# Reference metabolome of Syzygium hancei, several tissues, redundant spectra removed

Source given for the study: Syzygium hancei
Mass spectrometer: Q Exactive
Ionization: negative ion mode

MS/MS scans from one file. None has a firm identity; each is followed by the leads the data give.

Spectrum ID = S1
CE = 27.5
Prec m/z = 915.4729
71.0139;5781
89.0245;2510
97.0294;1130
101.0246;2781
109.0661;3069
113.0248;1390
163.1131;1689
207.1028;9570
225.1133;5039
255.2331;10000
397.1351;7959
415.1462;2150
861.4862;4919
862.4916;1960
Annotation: Low-mass fragments fit 163.1131 C11H15O-, 113.0248 C5H5O3-, 109.0661 C7H9O-, 101.0246 C4H5O3-, 97.0294 C5H5O2-, 89.0245 C3H5O3-, 71.0139 C3H3O2-. No formula scored well. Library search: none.

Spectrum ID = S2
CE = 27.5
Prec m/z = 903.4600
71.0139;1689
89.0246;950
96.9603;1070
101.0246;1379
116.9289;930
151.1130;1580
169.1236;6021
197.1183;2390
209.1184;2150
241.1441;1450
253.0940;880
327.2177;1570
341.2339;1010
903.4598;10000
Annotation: Low-mass fragments fit 169.1236 C10H17O2-, 151.1130 C10H15O-, 101.0246 C4H5O3-, 89.0246 C3H5O3-, 71.0139 C3H3O2-. No formula scored well. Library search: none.

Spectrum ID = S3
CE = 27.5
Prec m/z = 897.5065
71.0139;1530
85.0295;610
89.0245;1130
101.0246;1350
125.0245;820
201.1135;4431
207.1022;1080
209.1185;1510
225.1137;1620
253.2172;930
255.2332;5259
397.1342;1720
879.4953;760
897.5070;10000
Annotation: Low-mass fragments fit 125.0245 C6H5O3-, 101.0246 C4H5O3-, 89.0245 C3H5O3-, 85.0295 C4H5O2-, 71.0139 C3H3O2-. No formula scored well. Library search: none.

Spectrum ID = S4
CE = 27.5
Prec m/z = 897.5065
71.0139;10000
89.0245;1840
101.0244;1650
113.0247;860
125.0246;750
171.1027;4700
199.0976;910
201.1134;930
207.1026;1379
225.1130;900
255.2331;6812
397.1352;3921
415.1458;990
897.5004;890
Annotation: Likely formula C43H78O19 ([M-H]-, ion C43H77O19-).
Annotated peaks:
897.5004: precursor
415.1458: C15H27O13-
397.1352: C15H25O12-
255.2331: C16H31O2-
225.1130: C12H17O4-
207.1026: C12H15O3-
201.1134: C10H17O4-
199.0976: C10H15O4-
171.1027: C9H15O3-
125.0246: C6H5O3-
113.0247: C5H5O3-
101.0244: C4H5O3-
89.0245: C3H5O3-
71.0139: C3H3O2-

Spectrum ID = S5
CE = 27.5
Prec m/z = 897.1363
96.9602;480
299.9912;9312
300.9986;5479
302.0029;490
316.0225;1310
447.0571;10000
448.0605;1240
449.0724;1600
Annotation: Likely formula C40H34O24 ([M-H]-, ion C40H33O24-). Class: Tannins.
Annotated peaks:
449.0724: C20H17O12-
447.0571: C20H15O12-
316.0225: C15H8O8-•

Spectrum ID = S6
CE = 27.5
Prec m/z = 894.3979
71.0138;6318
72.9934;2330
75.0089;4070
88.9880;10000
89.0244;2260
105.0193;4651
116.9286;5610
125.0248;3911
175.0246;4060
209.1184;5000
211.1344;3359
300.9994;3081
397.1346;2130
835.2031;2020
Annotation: Low-mass fragments fit 125.0248 C6H5O3-, 105.0193 C3H5O4-, 89.0244 C3H5O3-, 75.0089 C2H3O3-, 72.9934 C2HO3-, 71.0138 C3H3O2-. No formula scored well. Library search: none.

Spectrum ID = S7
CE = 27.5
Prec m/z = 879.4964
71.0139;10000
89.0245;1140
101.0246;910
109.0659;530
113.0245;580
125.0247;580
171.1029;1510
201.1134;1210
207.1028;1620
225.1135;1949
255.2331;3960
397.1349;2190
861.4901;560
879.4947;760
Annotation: Likely formula C43H76O18 ([M-H]-, ion C43H75O18-).
Annotated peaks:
879.4947: precursor
397.1349: C15H25O12-
255.2331: C16H31O2-
225.1135: C12H17O4-
207.1028: C12H15O3-
201.1134: C10H17O4-
171.1029: C9H15O3-
125.0247: C6H5O3-
113.0245: C5H5O3-
109.0659: C7H9O-
101.0246: C4H5O3-
89.0245: C3H5O3-
71.0139: C3H3O2-

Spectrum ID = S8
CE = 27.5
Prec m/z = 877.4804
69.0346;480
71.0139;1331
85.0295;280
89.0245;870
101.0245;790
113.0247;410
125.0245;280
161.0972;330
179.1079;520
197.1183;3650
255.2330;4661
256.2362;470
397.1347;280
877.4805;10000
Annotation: Ion formula probably C43H73O18-.
Annotated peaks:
877.4805: precursor
255.2330: C16H31O2-
197.1183: C11H17O3-
179.1079: C11H15O2-
161.0972: C11H13O-
125.0245: C6H5O3-
113.0247: C5H5O3-
101.0245: C4H5O3-
89.0245: C3H5O3-
85.0295: C4H5O2-
71.0139: C3H3O2-
69.0346: C4H5O-

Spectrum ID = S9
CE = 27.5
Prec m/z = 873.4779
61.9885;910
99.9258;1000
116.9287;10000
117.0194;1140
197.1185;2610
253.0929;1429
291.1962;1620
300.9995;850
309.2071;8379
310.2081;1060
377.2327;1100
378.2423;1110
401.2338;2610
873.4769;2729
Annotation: Low-mass fragments fit 117.0194 C4H5O4-. No formula scored well. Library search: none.

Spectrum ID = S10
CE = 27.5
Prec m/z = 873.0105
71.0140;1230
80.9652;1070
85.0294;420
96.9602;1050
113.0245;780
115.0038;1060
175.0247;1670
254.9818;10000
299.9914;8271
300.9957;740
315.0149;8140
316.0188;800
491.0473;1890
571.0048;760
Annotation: Low-mass fragments fit 115.0038 C4H3O4-, 113.0245 C5H5O3-, 71.0140 C3H3O2-. No formula scored well. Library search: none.

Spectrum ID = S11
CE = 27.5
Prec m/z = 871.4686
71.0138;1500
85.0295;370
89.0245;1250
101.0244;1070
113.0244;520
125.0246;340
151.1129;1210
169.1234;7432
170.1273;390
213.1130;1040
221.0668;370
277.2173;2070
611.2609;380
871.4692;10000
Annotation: Low-mass fragments fit 169.1234 C10H17O2-, 151.1129 C10H15O-, 113.0244 C5H5O3-, 101.0244 C4H5O3-, 89.0245 C3H5O3-, 71.0138 C3H3O2-. No formula scored well. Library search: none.

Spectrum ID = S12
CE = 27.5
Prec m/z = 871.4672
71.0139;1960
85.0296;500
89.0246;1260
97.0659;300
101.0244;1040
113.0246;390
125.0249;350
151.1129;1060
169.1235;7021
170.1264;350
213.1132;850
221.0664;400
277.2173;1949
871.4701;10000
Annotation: Low-mass fragments fit 169.1235 C10H17O2-, 151.1129 C10H15O-, 113.0246 C5H5O3-, 101.0244 C4H5O3-, 89.0246 C3H5O3-, 85.0296 C4H5O2-, 71.0139 C3H3O2-. No formula scored well. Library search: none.

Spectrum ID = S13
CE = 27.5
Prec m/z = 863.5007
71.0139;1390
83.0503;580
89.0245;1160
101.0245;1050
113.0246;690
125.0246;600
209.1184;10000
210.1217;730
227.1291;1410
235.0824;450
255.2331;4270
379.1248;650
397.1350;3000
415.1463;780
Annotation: Ion formula probably C43H75O17-.
Annotated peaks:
415.1463: C15H27O13-
397.1350: C15H25O12-
379.1248: C15H23O11-
255.2331: C16H31O2-
235.0824: C9H15O7-
227.1291: C12H19O4-
209.1184: C12H17O3-
125.0246: C6H5O3-
113.0246: C5H5O3-
101.0245: C4H5O3-
89.0245: C3H5O3-
83.0503: C5H7O-
71.0139: C3H3O2-

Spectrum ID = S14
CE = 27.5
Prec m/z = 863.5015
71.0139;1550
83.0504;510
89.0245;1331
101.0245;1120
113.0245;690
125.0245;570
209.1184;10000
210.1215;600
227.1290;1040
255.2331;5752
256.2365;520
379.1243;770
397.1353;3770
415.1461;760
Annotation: Ion formula probably C43H75O17-.
Annotated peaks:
415.1461: C15H27O13-
397.1353: C15H25O12-
379.1243: C15H23O11-
255.2331: C16H31O2-
227.1290: C12H19O4-
209.1184: C12H17O3-
125.0245: C6H5O3-
113.0245: C5H5O3-
101.0245: C4H5O3-
89.0245: C3H5O3-
83.0504: C5H7O-
71.0139: C3H3O2-

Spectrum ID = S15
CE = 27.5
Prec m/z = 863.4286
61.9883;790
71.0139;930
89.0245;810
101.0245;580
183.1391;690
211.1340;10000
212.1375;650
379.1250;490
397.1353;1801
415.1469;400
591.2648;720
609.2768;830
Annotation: Ion formula probably C41H67O19-.
Annotated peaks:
609.2768: C27H45O15-
415.1469: C15H27O13-
397.1353: C15H25O12-
379.1250: C15H23O11-
211.1340: C12H19O3-
183.1391: C11H19O2-
101.0245: C4H5O3-
89.0245: C3H5O3-
71.0139: C3H3O2-

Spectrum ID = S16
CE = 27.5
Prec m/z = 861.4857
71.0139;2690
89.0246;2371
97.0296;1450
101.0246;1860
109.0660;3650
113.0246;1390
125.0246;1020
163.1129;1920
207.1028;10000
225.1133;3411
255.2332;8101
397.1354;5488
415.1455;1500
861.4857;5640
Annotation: Likely formula C43H74O17 ([M-H]-, ion C43H73O17-).
Annotated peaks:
861.4857: precursor
415.1455: C15H27O13-
397.1354: C15H25O12-
255.2332: C16H31O2-
225.1133: C12H17O4-
207.1028: C12H15O3-
163.1129: C11H15O-
125.0246: C6H5O3-
113.0246: C5H5O3-
109.0660: C7H9O-
101.0246: C4H5O3-
97.0296: C5H5O2-
89.0246: C3H5O3-
71.0139: C3H3O2-

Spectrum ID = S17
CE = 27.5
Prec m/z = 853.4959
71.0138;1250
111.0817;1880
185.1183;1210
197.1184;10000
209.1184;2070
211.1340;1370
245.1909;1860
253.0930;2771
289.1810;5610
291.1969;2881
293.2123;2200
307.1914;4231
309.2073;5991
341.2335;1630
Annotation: Low-mass fragments fit 111.0817 C7H11O-, 71.0138 C3H3O2-. No formula scored well. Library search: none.

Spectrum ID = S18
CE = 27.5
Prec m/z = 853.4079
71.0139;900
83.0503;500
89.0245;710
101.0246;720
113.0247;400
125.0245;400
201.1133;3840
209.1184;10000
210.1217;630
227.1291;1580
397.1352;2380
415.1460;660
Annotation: Ion formula probably C39H65O20-.
Annotated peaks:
415.1460: C15H27O13-
397.1352: C15H25O12-
227.1291: C12H19O4-
209.1184: C12H17O3-
201.1133: C10H17O4-
125.0245: C6H5O3-
113.0247: C5H5O3-
101.0246: C4H5O3-
89.0245: C3H5O3-
83.0503: C5H7O-
71.0139: C3H3O2-

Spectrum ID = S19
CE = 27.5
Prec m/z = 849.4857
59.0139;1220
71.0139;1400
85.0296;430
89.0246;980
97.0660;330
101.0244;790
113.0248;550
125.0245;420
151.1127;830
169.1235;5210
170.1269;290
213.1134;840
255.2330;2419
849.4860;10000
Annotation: Likely formula C42H74O17 ([M-H]-, ion C42H73O17-).
Annotated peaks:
849.4860: precursor
255.2330: C16H31O2-
213.1134: C11H17O4-
169.1235: C10H17O2-
151.1127: C10H15O-
125.0245: C6H5O3-
113.0248: C5H5O3-
101.0244: C4H5O3-
97.0660: C6H9O-
89.0246: C3H5O3-
85.0296: C4H5O2-
71.0139: C3H3O2-
59.0139: C2H3O2-

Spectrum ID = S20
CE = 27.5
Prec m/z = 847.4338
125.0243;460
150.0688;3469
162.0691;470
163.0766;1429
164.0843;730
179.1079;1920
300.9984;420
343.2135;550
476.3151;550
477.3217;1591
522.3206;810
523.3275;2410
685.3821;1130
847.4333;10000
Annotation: Ion formula probably C41H67O18-.
Annotated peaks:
847.4333: precursor
685.3821: C35H57O13-
523.3275: C29H47O8-
522.3206: C29H46O8-•
477.3217: C28H45O6-
476.3151: C28H44O6-•
343.2135: C18H31O6-
179.1079: C11H15O2-
164.0843: C10H12O2-•
163.0766: C10H11O2-
162.0691: C10H10O2-•
150.0688: C9H10O2-•
125.0243: C6H5O3-

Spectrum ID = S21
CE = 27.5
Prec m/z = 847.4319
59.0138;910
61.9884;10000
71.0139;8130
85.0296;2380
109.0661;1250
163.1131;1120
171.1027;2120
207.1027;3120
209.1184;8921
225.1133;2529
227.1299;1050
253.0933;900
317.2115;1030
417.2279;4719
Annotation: Low-mass fragments fit 171.1027 C9H15O3-, 163.1131 C11H15O-, 109.0661 C7H9O-, 85.0296 C4H5O2-, 71.0139 C3H3O2-, 59.0138 C2H3O2-. No formula scored well. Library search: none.

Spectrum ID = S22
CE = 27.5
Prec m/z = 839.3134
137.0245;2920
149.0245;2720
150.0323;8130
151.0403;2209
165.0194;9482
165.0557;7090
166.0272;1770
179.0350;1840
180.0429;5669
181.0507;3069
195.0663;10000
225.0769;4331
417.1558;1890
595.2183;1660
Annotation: [M-H]- of C43H52O17; a weak lead is 5'-Methoxyhedyotisol A, COc1cc(C(O)C(CO)Oc2c(OC)cc(C3OCC4C(c5cc(OC)c(OC(CO)C(O)c6cc(OC)c(O)c(OC)c6)c(OC)c5)OCC34)cc2OC)ccc1O or something close to it. Class: Furanoid lignans.
Structure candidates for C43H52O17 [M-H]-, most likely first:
5'-Methoxyhedyotisol A, COc1cc(C(O)C(CO)Oc2c(OC)cc(C3OCC4C(c5cc(OC)c(OC(CO)C(O)c6cc(OC)c(O)c(OC)c6)c(OC)c5)OCC34)cc2OC)ccc1O (0.22)
COc1cc(C(O)C(CO)Oc2c(OC)cc(C(O)C(CO)Oc3c(OC)cc(C4OCC5C(c6cc(OC)c(O)c(OC)c6)OCC45)cc3OC)cc2OC)ccc1O (0.16)
COc1ccc(C(O)C(CO)Oc2c(OC)cc(C3OCC4C(c5cc(OC)c(OC(CO)C(O)c6cc(OC)c(O)c(OC)c6)c(OC)c5)OCC34)cc2OC)cc1O (0.05)
none of these (0.57)
Annotated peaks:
595.2183: C32H35O11-
417.1558: C22H25O8-
225.0769: C11H13O5-
195.0663: C10H11O4-
181.0507: C9H9O4-
180.0429: C9H8O4-•
179.0350: C9H7O4-
166.0272: C8H6O4-•
165.0557: C9H9O3-
165.0194: C8H5O4-
151.0403: C8H7O3-
150.0323: C8H6O3-•
149.0245: C8H5O3-
137.0245: C7H5O3-

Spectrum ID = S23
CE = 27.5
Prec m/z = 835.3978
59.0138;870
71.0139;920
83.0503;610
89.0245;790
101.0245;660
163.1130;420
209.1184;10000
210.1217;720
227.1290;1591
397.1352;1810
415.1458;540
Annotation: Low-mass fragments fit 101.0245 C4H5O3-, 89.0245 C3H5O3-, 83.0503 C5H7O-, 71.0139 C3H3O2-, 59.0138 C2H3O2-. No formula scored well. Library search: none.

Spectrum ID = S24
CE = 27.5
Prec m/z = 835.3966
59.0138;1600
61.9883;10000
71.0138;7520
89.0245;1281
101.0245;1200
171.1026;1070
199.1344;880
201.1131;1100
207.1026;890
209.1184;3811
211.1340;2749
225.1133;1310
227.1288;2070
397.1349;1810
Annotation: Low-mass fragments fit 171.1026 C9H15O3-, 101.0245 C4H5O3-, 89.0245 C3H5O3-, 71.0138 C3H3O2-, 59.0138 C2H3O2-. No formula scored well. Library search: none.

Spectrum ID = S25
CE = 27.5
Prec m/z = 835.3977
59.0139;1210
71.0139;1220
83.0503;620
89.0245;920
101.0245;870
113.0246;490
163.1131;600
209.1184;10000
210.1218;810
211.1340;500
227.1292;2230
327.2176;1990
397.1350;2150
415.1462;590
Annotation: Low-mass fragments fit 163.1131 C11H15O-, 101.0245 C4H5O3-, 89.0245 C3H5O3-, 83.0503 C5H7O-, 71.0139 C3H3O2-, 59.0139 C2H3O2-. No formula scored well. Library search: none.

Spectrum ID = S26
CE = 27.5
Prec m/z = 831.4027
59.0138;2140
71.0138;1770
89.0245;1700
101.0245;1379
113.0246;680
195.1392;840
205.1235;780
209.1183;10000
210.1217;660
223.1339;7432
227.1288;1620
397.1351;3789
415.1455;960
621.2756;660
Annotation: Low-mass fragments fit 113.0246 C5H5O3-, 101.0245 C4H5O3-, 89.0245 C3H5O3-, 71.0138 C3H3O2-, 59.0138 C2H3O2-. No formula scored well. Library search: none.

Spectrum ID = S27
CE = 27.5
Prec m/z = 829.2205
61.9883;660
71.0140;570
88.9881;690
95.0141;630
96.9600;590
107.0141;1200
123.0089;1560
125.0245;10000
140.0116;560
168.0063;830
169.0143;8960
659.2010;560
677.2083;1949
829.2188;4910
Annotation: Ion formula probably C39H41O20-.
Annotated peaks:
829.2188: precursor
677.2083: C32H37O16-
659.2010: C32H35O15-
169.0143: C7H5O5-
125.0245: C6H5O3-
95.0141: C5H3O2-
88.9881: C2HO4-
71.0140: C3H3O2-

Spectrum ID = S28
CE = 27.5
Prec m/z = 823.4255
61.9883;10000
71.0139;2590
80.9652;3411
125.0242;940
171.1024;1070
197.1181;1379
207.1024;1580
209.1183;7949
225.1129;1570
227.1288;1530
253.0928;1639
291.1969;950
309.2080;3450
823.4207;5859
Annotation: Low-mass fragments fit 125.0242 C6H5O3-, 71.0139 C3H3O2-. No formula scored well. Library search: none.

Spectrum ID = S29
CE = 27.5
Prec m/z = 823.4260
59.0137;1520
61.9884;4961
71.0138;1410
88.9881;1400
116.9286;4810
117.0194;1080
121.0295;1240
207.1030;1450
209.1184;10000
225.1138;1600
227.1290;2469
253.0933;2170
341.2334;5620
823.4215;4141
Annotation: Low-mass fragments fit 117.0194 C4H5O4-, 71.0138 C3H3O2-, 59.0137 C2H3O2-. No formula scored well. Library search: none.
